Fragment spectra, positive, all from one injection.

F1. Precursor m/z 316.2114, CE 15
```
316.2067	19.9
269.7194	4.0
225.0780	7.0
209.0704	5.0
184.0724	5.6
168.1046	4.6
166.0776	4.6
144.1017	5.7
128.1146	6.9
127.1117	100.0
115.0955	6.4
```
Ion formula probably C16H30NO5+. Confidence 0.57. RT = 3.1 min.
Peak assignments: 144.1017: C7H14NO2+ (C9H16O3 lost); 127.1117: C8H15O+ (C8H15NO4 lost)

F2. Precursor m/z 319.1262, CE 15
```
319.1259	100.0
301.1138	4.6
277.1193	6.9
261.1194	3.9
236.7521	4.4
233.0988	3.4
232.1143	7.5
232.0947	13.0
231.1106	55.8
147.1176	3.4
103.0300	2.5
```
Ion C14H20N2NaO5+, likely [M+Na]+ of C14H20N2O5; structure open. A better scan would help confirm this. Confidence 0.88. RT = 2.7 min.
Peak assignments: 319.1259: C14H20N2NaO5+ precursor; 301.1138: C14H18N2NaO4+ (H2O lost); 277.1193: C14H17N2O4+ (H3NaO lost); 261.1194: C12H18N2NaO3+ (C2H2O2 lost); 232.0947: C11H15NNaO3+ (C3H5NO2 lost); 231.1106: C11H16N2NaO2+ (C3H4O3 lost); 147.1176: C11H15+ (C3H5N2NaO5 lost)

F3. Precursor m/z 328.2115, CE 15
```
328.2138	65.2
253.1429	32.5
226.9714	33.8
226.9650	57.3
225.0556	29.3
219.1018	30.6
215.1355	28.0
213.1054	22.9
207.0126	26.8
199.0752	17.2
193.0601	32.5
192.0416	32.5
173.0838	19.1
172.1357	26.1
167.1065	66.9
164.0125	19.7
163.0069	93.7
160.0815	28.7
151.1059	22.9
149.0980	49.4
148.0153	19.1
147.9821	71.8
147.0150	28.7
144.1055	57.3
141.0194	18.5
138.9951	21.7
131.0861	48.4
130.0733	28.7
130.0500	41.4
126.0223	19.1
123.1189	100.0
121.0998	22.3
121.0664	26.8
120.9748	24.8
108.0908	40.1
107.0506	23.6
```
Fragments with one fitting formula: 131.0861 C10H11+, 130.0500 C5H8NO3+. Formula: undetermined. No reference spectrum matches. RT = 2.7 min

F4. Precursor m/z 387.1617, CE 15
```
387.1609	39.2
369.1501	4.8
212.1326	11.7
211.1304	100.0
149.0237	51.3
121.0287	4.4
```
Ion C16H28NaO9+, likely [M+Na]+ of C16H28O9; structure open. A better scan would help confirm this. Confidence 0.91. RT = 3.3 min.
Peak assignments: 387.1609: C16H28NaO9+ precursor; 369.1501: C16H26NaO8+ (H2O lost); 211.1304: C10H20NaO3+ (C6H8O6 lost); 149.0237: C8H5O3+; 121.0287: C7H5O2+

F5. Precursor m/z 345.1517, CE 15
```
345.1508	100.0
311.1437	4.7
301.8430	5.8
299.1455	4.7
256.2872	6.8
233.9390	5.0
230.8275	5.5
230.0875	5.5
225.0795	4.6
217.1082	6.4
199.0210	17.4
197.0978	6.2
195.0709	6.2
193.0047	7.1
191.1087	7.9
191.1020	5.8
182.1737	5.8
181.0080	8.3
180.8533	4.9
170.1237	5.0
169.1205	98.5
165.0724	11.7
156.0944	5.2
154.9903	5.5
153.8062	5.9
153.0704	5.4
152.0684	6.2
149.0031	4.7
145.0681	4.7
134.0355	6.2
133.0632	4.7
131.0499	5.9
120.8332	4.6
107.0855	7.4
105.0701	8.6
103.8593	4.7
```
Ion formula probably C14H26NaO8+. A better scan would help confirm this. Confidence 0.77. RT = 3.1 min.
Peak assignments: 345.1508: C14H26NaO8+ precursor; 299.1455: C13H24NaO6+ (CH2O2 lost); 217.1082: C10H17O5+ (C4H9NaO3 lost); 199.0210: C6H8NaO6+ (C8H18O2 lost); 169.1205: C8H18NaO2+ (C6H8O6 lost); 153.0704: C12H9+ (C2H17NaO8 lost); 133.0632: C7H10NaO+; 131.0499: C9H7O+; 107.0855: C8H11+; 105.0701: C8H9+

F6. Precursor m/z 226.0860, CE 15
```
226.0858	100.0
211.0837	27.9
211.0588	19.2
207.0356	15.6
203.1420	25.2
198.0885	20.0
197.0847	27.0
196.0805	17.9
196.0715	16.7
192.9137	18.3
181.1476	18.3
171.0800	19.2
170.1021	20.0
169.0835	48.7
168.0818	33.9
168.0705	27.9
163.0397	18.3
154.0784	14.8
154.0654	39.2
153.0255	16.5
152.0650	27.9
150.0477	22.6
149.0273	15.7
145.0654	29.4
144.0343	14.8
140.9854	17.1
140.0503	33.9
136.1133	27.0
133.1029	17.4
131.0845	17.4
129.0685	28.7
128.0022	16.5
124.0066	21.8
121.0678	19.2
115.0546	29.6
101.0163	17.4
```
Fragments with one fitting formula: 115.0546 C9H7+. Formula: undetermined. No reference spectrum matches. RT = 3.0 min

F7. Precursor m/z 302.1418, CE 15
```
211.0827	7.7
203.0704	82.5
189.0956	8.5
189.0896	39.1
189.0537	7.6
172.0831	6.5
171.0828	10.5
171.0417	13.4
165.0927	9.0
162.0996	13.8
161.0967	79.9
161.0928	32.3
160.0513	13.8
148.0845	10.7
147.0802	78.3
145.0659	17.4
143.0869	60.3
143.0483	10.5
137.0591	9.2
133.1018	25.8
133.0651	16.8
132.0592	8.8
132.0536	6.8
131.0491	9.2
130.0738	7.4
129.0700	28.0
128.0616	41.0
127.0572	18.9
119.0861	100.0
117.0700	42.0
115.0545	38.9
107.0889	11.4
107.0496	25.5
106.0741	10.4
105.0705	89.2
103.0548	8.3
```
Formula candidates: C14H24NO4S+, score 0.67. If right, neutral C14H23NO4S, [M+H]+. Under C14H24NO4S+: peaks explained: 189.0956 C9H17O2S+, 189.0896 C12H13O2+, 171.0828 C9H15OS+, 161.0967 C11H13O+, 147.0802 C10H11O+, 145.0659 C10H9O+, 143.0869 C11H11+, 143.0483 C10H7O+, 137.0591 C8H9O2+, 133.1018 C10H13+, 133.0651 C9H9O+, 131.0491 C9H7O+, 129.0700 C10H9+, 127.0572 C7H11S+, 119.0861 C9H11+, 117.0700 C9H9+, 115.0545 C9H7+, 107.0496 C7H7O+, 105.0705 C8H9+, 103.0548 C8H7+. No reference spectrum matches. RT = 3.1 min

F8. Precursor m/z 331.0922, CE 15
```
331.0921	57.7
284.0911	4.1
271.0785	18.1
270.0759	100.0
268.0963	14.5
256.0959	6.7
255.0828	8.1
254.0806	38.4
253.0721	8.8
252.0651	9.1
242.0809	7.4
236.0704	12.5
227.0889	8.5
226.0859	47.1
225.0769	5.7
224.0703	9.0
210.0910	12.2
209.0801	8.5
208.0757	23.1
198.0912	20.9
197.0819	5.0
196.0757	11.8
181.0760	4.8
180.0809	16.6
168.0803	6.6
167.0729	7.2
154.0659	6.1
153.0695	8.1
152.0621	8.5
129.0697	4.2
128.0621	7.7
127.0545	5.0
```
Ion C16H15N2O6+, likely [M+H]+ of C16H14N2O6; structure open. Confidence 0.82. RT = 2.9 min.
Possible structures for C16H14N2O6 [M+H]+ (probability): COC(=O)c1c(C)nc(C)c(C(=O)O)c1-c1ccccc1[N+](=O)[O-] (0.49); COC(=O)c1c(C)nc(C)c(C(=O)O)c1-c1cccc([N+](=O)[O-])c1 (0.05); other (0.46)
Peak assignments: 331.0921: C16H15N2O6+ precursor; 270.0759: C15H12NO4+ (CH3NO2 lost); 256.0959: C15H14NO3+ (CHNO3 lost); 254.0806: C15H12NO3+ (CH3NO3 lost); 253.0721: C12H13O6+ (C4H2N2 lost); 252.0651: C15H10NO3+ (CH5NO3 lost); 242.0809: C14H12NO3+ (C2H3NO3 lost); 236.0704: C15H10NO2+ (CH5NO4 lost); 226.0859: C14H12NO2+ (C2H3NO4 lost); 224.0703: C14H10NO2+ (C2H5NO4 lost); 210.0910: C14H12NO+ (C2H3NO5 lost); 208.0757: C14H10NO+ (C2H5NO5 lost); 198.0912: C13H12NO+ (C3H3NO5 lost); 196.0757: C13H10NO+ (C3H5NO5 lost); 181.0760: C12H9N2+ (C4H6O6 lost); 180.0809: C13H10N+ (C3H5NO6 lost); 168.0803: C12H10N+ (C4H5NO6 lost); 154.0659: C11H8N+ (C5H7NO6 lost); 153.0695: C12H9+ (C4H6N2O6 lost); 129.0697: C10H9+; 127.0545: C10H7+

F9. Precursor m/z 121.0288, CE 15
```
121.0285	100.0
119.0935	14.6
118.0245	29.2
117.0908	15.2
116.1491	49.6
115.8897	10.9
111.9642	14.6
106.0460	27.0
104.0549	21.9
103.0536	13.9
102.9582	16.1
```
Ion formula probably C7H5O2+. May be an in-source fragment. Some main peaks are unassigned, so the spectrum may be mixed. RT = 2.8 min

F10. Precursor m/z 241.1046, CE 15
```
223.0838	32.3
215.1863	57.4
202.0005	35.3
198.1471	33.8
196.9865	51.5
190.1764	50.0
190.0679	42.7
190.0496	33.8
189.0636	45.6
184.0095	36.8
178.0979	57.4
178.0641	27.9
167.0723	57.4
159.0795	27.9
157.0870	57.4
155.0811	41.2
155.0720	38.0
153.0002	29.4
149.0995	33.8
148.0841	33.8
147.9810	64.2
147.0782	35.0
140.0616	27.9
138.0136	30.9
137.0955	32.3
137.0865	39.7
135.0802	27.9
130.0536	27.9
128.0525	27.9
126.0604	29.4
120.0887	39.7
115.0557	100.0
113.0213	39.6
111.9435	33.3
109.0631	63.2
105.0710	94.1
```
Precursor loses C5H8O4 to 109.0631. Fragments with one fitting formula: 105.0710 C8H9+. Formula: undetermined. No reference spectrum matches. RT = 2.8 min

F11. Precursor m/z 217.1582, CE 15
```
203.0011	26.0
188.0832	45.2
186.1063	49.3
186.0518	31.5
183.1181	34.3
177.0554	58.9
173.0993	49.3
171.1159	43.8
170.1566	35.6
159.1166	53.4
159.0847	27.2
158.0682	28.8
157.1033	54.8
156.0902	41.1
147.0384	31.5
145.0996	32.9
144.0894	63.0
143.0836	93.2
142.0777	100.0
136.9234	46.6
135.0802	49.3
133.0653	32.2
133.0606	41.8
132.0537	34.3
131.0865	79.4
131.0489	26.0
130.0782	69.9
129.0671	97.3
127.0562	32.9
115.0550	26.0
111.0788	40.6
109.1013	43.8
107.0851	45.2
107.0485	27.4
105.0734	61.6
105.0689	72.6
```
Composition C15H21O+; not identified further. Some main peaks are unassigned, so the spectrum may be mixed. RT = 3.2 min

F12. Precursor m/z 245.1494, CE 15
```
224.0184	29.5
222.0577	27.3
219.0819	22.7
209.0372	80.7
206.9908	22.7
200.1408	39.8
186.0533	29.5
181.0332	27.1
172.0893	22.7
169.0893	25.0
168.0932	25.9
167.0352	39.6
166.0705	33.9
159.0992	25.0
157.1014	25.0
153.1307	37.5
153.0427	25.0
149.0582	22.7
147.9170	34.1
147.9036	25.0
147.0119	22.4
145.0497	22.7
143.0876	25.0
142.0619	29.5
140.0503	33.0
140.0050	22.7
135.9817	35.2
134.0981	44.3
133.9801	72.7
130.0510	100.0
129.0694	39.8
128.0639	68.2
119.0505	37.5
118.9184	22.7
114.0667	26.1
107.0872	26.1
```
Ion formula probably C11H21N2O4+. This ion alone may not settle the call. Some main peaks are unassigned, so the spectrum may be mixed. RT = 2.7 min

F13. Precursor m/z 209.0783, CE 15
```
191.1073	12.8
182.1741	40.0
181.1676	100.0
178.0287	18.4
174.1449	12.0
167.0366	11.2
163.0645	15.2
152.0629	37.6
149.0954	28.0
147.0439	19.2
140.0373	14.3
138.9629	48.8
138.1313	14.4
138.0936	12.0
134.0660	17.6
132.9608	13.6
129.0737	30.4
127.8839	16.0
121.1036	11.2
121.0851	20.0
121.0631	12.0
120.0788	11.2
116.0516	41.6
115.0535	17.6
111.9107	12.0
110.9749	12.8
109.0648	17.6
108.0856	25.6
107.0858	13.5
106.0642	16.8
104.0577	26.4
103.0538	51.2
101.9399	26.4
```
Fragments with one fitting formula: 121.0851 C5H13O3+, 107.0858 C8H11+. Formula: undetermined. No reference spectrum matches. RT = 3.1 min

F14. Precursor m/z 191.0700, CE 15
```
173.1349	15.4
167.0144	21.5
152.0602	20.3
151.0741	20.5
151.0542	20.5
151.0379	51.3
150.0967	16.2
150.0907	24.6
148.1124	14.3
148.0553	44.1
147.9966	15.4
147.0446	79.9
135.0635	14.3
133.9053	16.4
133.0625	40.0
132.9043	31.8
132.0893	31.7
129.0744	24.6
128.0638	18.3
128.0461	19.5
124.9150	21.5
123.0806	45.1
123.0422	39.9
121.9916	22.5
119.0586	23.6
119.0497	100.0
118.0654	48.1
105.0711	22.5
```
Ion formula probably C11H11O3+. Some main peaks are unassigned, so the spectrum may be mixed. RT = 3.2 min

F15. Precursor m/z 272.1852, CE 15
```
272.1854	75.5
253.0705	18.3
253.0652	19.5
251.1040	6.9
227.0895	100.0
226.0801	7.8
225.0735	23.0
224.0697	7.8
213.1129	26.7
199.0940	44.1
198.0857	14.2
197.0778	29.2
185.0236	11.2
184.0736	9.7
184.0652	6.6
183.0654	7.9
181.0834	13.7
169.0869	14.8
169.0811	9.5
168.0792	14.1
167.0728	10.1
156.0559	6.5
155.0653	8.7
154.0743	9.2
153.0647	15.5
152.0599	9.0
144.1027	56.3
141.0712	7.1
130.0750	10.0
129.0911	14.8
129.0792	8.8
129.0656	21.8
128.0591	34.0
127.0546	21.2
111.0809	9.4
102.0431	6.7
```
Precursor loses C3H9N to 213.1129. Formula: undetermined. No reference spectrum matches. RT = 2.9 min

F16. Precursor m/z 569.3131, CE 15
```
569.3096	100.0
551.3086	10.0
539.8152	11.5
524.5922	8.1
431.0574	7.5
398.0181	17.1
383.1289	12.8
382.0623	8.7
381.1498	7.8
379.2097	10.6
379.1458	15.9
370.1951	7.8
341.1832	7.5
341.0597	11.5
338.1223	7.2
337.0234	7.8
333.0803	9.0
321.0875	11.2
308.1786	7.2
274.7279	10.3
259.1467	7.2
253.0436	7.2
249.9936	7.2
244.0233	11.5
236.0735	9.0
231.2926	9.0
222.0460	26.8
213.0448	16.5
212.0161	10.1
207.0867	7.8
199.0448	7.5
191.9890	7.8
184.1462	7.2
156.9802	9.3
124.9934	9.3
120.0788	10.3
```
Ion formula probably C24H50NaO13+. This ion alone may not settle the call. RT = 2.8 min

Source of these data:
Instrument: Waters SYNAPT G2-S
